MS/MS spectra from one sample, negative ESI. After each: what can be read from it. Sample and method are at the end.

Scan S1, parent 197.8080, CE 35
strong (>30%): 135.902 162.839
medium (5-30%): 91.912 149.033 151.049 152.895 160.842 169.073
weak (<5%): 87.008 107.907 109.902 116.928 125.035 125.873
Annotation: Likely inorganic or metal-containing ion. (p = 0.80).

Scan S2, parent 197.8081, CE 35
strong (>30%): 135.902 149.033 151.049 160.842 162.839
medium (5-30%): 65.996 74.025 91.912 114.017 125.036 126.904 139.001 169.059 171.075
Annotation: Likely inorganic or metal-containing ion. A better scan would help confirm this. (p = 0.78).

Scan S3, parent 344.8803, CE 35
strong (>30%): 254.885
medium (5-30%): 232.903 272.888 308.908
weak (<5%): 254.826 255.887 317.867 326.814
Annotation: Likely inorganic or metal-containing ion. (p = 0.80).

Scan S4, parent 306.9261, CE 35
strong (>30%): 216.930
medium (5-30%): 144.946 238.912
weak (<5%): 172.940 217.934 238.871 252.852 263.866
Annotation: Best ion formula, uncertain: C9H5BrFO6-. (p = 0.54).
Assigned peaks: 216.930 C7H3BrFO2-
Possible structures for C8H4BrFO4 [M+HCOO]- (probability): 2-bromo-5-fluoroterephthalic acid, O=C(O)c1cc(Br)c(C(=O)O)cc1F 14% | not listed 86%

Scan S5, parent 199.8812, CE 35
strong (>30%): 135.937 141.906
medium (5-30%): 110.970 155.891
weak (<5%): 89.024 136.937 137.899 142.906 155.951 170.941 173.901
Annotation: Likely inorganic or metal-containing ion. (p = 0.80).

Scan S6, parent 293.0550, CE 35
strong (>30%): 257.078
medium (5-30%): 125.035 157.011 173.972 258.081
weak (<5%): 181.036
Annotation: [M+Cl]- of C10H14N2O6; best candidate, uncertain: 5-Methyluridine, Cc1cn(C2OC(CO)C(O)C2O)c(=O)[nH]c1=O. (p = 0.58).
Assigned peaks: 257.078 C10H13N2O6- | 125.035 C5H5N2O2-
Possible structures for C10H14N2O6 [M+Cl]- (probability): 5-Methyluridine, Cc1cn(C2OC(CO)C(O)C2O)c(=O)[nH]c1=O 58% | Cc1cn(C2COC(CO)(CO)O2)c(=O)[nH]c1=O 8% | Cc1cc(=O)[nH]c(=O)n1C1OC(CO)C(O)C1O 5% | Cc1cn(C2OCC(O)(CO)C2O)c(=O)[nH]c1=O 5% | not listed 24%

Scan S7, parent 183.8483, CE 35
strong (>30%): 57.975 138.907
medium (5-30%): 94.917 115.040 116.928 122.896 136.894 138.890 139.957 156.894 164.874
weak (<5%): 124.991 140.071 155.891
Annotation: Likely inorganic or metal-containing ion. (p = 0.80).

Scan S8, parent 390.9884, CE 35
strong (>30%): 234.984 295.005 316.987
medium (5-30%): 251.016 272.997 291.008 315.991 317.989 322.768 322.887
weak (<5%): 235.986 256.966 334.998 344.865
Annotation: Likely inorganic or metal-containing ion. (p = 0.65).

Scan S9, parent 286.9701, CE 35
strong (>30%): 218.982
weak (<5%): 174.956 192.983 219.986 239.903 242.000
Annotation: Likely inorganic or metal-containing ion. (p = 0.80).

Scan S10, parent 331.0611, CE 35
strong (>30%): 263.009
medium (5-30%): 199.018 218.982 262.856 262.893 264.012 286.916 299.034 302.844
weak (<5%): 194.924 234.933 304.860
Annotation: Likely inorganic or metal-containing ion. (p = 0.65).

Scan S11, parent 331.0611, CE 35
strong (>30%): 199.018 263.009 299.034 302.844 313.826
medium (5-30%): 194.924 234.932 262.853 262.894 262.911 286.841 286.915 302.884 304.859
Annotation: Likely formula C12H16N2O7S ([M-H]-, ion C12H15N2O7S-). Much of the strong signal is not assigned to this ion.

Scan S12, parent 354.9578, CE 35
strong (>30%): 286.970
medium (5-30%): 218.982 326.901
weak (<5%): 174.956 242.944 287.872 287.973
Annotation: Likely inorganic or metal-containing ion. (p = 0.80).

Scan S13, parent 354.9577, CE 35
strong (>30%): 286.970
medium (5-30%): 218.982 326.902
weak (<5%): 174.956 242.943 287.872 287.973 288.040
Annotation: Likely inorganic or metal-containing ion. (p = 0.80).

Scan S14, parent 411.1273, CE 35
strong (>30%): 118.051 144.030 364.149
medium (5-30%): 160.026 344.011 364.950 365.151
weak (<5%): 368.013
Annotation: Likely N6-Threonylcarbamoyladenosine, CC(O)C(NC(=O)Nc1ncnc2c1ncn2C1OC(CO)C(O)C1O)C(=O)O or a close isomer (C15H20N6O8, [M-H]-). Class: Purine nucleosides. (p = 0.81).
Assigned peaks: 144.030 C5H6NO4- | 118.051 C4H8NO3-
Possible structures for C15H20N6O8 [M-H]- (probability): N6-Threonylcarbamoyladenosine, CC(O)C(NC(=O)Nc1ncnc2c1ncn2C1OC(CO)C(O)C1O)C(=O)O 41% | CC(O)C(NC(=O)Nc1ncnc2c1ncn2C1(CO)OCC(O)C1O)C(=O)O 3% | not listed 56%

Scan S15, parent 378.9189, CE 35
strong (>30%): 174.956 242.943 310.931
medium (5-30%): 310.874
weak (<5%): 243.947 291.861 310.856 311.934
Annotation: Likely inorganic or metal-containing ion. (p = 0.80).

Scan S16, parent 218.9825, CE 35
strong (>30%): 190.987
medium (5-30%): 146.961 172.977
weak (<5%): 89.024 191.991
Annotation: Likely inorganic or metal-containing ion. (p = 0.80).

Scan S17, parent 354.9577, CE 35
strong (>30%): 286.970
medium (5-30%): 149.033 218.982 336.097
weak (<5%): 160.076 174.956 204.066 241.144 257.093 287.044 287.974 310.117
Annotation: Likely inorganic or metal-containing ion. (p = 0.80).

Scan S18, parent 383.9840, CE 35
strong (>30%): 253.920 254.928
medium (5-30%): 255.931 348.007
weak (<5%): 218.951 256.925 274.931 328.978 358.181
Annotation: Likely inorganic or metal-containing ion. (p = 0.80).

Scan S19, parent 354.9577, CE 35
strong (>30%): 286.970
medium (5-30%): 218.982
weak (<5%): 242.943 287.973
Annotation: Likely inorganic or metal-containing ion. (p = 0.80).

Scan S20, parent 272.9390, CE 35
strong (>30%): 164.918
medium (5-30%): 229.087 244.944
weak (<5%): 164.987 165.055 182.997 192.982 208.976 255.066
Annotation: Likely inorganic or metal-containing ion. (p = 0.80).

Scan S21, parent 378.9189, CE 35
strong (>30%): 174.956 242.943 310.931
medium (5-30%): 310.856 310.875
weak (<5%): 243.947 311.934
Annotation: Likely inorganic or metal-containing ion. (p = 0.80).

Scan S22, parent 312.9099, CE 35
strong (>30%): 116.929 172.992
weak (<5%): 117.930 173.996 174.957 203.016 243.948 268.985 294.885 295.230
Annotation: Likely inorganic or metal-containing ion. (p = 0.80).

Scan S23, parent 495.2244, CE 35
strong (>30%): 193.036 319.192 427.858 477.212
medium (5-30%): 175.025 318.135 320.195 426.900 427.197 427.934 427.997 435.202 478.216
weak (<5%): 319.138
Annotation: Best ion formula, uncertain: C25H35O10-. (p = 0.65).
Assigned peaks: 477.212 C25H33O9- | 435.202 C23H31O8- | 427.197 C21H31O9- | 319.192 C19H27O4- | 193.036 C6H9O7- | 175.025 C6H7O6-
Possible structures for C25H36O10 [M-H]- (probability): Atractyligenin 2-glucuronide, C=C1C2CCC3C4(C)CC(OC5OC(C(=O)O)C(O)C(O)C5O)CC(C(=O)O)C4CCC3(C2)C1O 29% | not listed 71%

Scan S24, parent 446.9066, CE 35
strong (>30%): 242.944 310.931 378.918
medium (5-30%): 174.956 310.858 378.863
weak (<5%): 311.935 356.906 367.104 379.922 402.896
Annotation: Likely inorganic or metal-containing ion. (p = 0.80).

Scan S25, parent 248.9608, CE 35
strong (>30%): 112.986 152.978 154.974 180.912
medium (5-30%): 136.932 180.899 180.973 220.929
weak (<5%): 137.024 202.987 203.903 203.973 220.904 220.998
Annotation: Likely inorganic or metal-containing ion. (p = 0.80).

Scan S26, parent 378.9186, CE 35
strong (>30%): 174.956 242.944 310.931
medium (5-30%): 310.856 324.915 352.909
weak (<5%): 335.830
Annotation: Likely inorganic or metal-containing ion. (p = 0.80).

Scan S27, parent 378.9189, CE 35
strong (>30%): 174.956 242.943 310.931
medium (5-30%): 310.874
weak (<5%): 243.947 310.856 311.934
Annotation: Likely inorganic or metal-containing ion. (p = 0.80).

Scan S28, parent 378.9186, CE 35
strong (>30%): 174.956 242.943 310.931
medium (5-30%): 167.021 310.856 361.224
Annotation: Likely inorganic or metal-containing ion. (p = 0.80).

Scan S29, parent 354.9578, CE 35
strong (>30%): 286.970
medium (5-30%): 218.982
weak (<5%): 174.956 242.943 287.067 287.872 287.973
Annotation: Likely inorganic or metal-containing ion. (p = 0.80).
